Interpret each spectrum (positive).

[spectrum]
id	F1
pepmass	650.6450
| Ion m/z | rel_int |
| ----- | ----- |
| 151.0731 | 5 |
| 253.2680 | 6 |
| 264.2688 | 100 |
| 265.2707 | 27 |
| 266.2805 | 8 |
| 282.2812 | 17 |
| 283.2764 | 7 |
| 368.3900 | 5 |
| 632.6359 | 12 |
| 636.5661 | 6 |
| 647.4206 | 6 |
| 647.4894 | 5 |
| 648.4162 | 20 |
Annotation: A weak lead: Cer 42:1;O2, C42H83NO3, [M+H]+. A better scan would help confirm this. Retention 9.1 min.
Peaks:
  264.2688: C18H34N+
  368.3900: C24H50NO+
  632.6359: C42H82NO2+

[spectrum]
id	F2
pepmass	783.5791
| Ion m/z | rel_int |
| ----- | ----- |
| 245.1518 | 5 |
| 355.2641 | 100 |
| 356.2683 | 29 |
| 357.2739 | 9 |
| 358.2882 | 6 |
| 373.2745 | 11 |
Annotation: Ion formula probably C48H79O8+. A better scan would help confirm this. Retention 6.0 min.
Peaks:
  355.2641: C24H35O2+
  373.2745: C24H37O3+

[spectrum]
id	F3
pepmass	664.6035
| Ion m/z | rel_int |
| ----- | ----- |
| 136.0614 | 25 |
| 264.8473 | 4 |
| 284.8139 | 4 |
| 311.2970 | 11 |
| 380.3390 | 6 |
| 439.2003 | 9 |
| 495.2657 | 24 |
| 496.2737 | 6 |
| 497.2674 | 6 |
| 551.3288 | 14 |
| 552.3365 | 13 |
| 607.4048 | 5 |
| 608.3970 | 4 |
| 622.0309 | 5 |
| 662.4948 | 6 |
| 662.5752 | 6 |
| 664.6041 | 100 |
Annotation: Ion formula probably C45H78NO2+. The call may need more than this one scan. Retention 7.4 min.

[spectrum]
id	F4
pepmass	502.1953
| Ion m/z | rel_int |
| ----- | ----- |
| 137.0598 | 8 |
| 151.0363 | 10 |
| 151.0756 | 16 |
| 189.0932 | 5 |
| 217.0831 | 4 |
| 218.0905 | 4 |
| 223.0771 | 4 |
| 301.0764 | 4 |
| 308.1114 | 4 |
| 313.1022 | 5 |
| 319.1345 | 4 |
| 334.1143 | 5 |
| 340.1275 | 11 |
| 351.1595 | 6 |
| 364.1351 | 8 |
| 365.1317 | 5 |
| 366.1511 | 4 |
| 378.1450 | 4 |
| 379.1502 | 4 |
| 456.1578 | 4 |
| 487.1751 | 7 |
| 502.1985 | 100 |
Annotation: By mass alone: 151.0756 C9H11O2+, 137.0598 C8H9O2+. Retention 5.1 min.

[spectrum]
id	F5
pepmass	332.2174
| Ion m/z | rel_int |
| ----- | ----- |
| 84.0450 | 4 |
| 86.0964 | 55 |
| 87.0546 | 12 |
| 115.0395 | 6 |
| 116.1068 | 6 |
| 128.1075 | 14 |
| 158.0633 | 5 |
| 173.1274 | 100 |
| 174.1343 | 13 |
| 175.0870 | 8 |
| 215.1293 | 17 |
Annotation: Composition C15H30N3O5+; not identified further. Retention 2.5 min.
